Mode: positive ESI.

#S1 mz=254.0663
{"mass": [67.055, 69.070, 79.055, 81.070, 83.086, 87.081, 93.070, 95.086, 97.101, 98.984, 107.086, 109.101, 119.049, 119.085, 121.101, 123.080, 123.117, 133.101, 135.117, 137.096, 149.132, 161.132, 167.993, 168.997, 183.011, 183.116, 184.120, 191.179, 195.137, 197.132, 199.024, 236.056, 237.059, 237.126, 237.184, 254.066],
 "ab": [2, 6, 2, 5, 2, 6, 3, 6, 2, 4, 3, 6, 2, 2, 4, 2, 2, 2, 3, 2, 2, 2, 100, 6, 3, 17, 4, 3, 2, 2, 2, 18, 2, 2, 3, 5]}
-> Fragments with one fitting formula: 95.086 C7H11+. Retention 46.5 min.

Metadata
Organism or sample type: Aspergillus wentii
MS platform: Q Exactive
Project: FAC-MS A terreus
